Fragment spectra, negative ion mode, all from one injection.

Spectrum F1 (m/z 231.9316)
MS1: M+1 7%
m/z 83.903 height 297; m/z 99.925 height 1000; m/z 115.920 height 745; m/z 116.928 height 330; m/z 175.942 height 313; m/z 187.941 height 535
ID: Likely inorganic or metal-containing ion. Retention 1.5 min. CE 57.

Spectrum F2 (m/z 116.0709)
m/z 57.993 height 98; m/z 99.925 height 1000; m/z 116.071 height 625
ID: Composition C5H10NO2-; not identified further. A better scan would help confirm this. The spectrum may be mixed. Retention 1.5 min. CE 57.

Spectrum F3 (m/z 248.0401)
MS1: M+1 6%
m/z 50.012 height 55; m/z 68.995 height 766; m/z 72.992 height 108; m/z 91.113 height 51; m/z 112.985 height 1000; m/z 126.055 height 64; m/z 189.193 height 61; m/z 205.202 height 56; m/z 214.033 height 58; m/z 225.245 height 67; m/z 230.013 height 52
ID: Tentatively Adenine, Nc1nc[nH]c2ncnc1-2 (C5H5N5, [M+CF3COO]-). This ion alone may not settle the call. Retention 1.6 min. CE 57.

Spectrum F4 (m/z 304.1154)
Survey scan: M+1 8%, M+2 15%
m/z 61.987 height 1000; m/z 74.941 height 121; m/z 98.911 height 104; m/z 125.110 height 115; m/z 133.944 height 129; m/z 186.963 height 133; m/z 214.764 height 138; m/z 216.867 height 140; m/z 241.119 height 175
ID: Best ion formula, uncertain: C11H18N3O7-. A better scan would help confirm this. Retention 1.6 min. CE 57.

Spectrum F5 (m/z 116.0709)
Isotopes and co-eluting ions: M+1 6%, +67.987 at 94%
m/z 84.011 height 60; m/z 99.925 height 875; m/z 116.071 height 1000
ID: Composition C5H10NO2-; not identified further. A better scan would help confirm this. Retention 1.5 min. CE 57.

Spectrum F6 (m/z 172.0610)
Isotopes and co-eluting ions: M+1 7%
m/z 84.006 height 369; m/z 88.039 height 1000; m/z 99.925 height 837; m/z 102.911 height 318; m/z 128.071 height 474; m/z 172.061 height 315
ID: Fragments: 128.071 C6H10NO2-, 88.039 C3H6NO2-. Likely formula C7H11NO4 ([M-H]-, ion C7H10NO4-). Retention 1.5 min. CE 57.

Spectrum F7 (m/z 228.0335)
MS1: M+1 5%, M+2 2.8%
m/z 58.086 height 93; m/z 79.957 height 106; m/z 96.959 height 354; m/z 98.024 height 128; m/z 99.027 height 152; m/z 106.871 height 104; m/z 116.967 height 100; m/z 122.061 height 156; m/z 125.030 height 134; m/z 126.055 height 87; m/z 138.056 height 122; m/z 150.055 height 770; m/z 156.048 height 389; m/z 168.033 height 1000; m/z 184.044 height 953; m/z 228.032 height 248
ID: Main product ions: 184.044 C8H10NO2S-, 150.055 C8H8NO2-. Likely formula C9H11NO4S ([M-H]-, ion C9H10NO4S-). Retention 1.6 min. CE 57.

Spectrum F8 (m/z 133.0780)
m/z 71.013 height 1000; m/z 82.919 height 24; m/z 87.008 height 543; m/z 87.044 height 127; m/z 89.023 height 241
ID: Not annotated. The spectrum may be mixed. Retention 1.5 min. CE 57.

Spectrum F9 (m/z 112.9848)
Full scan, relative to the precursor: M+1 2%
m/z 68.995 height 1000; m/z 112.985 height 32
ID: Tentatively Trifluoroacetic acid, O=C(O)C(F)(F)F (C2HF3O2, [M-H]-). Likely class: Carboxylic acids and derivatives. Retention 1.5 min. CE 57.
Possible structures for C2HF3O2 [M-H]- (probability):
Trifluoroacetic acid, O=C(O)C(F)(F)F (0.60)
other (0.40)

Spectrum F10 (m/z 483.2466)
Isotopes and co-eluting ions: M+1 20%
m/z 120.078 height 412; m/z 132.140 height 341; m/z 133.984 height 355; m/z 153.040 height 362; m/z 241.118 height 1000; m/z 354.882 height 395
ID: Best ion formula, uncertain: C22H35N4O8-. A better scan would help confirm this. Retention 1.5 min. CE 57.

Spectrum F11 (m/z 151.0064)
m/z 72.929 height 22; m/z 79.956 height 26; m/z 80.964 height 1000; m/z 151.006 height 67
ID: Likely formula C4H8O4S ([M-H]-, ion C4H7O4S-). Retention 1.5 min. CE 57.
Possible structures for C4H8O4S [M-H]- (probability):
3-oxobutane-1-sulfonic acid, CC(=O)CCS(=O)(=O)O (0.12)
1-hydroxybut-2-ene-1-sulfonic acid, CC=CC(O)S(=O)(=O)O (0.07)
C=C(CO)CS(=O)(=O)O (in silico) (0.07)
other (0.74)

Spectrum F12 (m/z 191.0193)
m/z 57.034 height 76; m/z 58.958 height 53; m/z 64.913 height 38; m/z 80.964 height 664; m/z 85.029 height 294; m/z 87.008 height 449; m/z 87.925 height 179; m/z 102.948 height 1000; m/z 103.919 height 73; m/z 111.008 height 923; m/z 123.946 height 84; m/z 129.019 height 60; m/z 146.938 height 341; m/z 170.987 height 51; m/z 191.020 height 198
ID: Peaks explained: 111.008 C5H3O3-, 87.008 C3H3O3-, 85.029 C4H5O2-. Likely Citric acid, O=C(O)CC(O)(CC(=O)O)C(=O)O (C6H8O7, [M-H]-). Some main peaks are unassigned, so the spectrum may be mixed. The spectrum may be mixed. Retention 1.6 min. CE 57.

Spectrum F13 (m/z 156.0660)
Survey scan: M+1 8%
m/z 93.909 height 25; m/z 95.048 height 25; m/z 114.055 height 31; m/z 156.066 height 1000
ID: Assigned ions: 114.055 C5H8NO2-, 95.048 C6H7O-. Likely formula C7H11NO3 ([M-H]-, ion C7H10NO3-). Retention 1.6 min. CE 57.
Possible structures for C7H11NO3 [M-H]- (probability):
N-acetylproline, CC(=O)N1CCCC1C(=O)O (0.48)
2-amino-2-[(1R)-2-(1-hydroxyethenyl)cyclopropyl]acetic acid, C=C(O)C1CC1C(N)C(=O)O (0.03)
other (0.49)

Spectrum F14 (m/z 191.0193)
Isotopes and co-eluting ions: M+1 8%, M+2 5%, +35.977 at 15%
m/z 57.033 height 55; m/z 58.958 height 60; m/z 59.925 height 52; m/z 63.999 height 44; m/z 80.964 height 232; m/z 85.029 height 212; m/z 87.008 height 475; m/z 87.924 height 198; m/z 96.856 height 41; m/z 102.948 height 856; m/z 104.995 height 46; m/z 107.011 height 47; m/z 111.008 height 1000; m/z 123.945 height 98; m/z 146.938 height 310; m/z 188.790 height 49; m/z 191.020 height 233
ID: Likely Citric acid, O=C(O)CC(O)(CC(=O)O)C(=O)O (C6H8O7, [M-H]-). A better scan would help confirm this. Retention 1.5 min. CE 57.
Possible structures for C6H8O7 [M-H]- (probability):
Citric acid, O=C(O)CC(O)(CC(=O)O)C(=O)O (0.75)
2-(dioxiran-3-ylmethyl)-2-hydroxybutanedioic acid, O=C(O)CC(O)(CC1OO1)C(=O)O (0.04)
2-[(3R)-3,5,5-trihydroxy-2-oxooxolan-3-yl]acetic acid, O=C(O)CC1(O)CC(O)(O)OC1=O (0.03)
other (0.18)

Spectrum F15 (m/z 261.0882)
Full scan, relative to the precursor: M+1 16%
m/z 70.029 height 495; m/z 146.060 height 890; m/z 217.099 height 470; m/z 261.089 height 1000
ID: Tentatively O=C(O)CC1NC(=O)C(Cc2ccccc2)NC1=O or a related isomer (C13H14N2O4, [M-H]-). Likely class: Carboxylic acids and derivatives. Retention 1.5 min. CE 57.
Possible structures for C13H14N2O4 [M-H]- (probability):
O=C(O)CC1NC(=O)C(Cc2ccccc2)NC1=O (0.66)
6-amino-3-benzyl-1,4-oxazocane-2,5,8-trione, NC1CC(=O)OC(=O)C(Cc2ccccc2)NC1=O (0.05)
other (0.29)

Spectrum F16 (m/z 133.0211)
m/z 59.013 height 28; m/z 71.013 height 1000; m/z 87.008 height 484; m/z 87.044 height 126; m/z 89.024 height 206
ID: Fragments with one fitting formula: 87.044 C4H7O2-, 71.013 C3H3O2-. The spectrum may be mixed. Retention 1.5 min. CE 57.

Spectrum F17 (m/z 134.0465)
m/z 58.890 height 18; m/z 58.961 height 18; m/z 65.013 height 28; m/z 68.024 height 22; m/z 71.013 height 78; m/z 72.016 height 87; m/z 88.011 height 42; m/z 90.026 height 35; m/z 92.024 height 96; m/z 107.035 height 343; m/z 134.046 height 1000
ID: Composition C5H4N5-; not identified further. A better scan would help confirm this. The spectrum may be mixed. Retention 1.6 min. CE 57.

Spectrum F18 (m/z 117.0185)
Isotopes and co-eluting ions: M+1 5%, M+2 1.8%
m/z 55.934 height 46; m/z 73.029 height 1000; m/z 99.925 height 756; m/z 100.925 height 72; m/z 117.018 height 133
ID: Likely Succinic acid, O=C(O)CCC(=O)O (C4H6O4, [M-H]-). Retention 1.5 min. CE 57.
Possible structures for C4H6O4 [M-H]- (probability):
Succinic acid, O=C(O)CCC(=O)O (0.75)
other (0.25)

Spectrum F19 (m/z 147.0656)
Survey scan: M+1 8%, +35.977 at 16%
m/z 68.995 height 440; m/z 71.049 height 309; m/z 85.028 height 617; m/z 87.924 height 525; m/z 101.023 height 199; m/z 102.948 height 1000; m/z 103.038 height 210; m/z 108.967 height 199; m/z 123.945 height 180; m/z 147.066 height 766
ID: Composition C6H11O4-; not identified further. A better scan would help confirm this. Retention 1.5 min. CE 57.

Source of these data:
MS platform: Thermo Q Exactive HF hybrid Orbitrap
Preparation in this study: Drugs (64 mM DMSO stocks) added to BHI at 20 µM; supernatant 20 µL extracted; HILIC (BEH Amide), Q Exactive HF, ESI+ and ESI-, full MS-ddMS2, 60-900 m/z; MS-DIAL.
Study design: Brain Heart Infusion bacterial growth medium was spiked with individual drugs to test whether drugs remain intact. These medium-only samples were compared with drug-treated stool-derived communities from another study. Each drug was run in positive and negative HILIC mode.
Run type: medium control
Dose: 20 µM
Treatment: Nizatidine
Material: bacterial growth medium
Medium: Brain Heart Infusion
Title: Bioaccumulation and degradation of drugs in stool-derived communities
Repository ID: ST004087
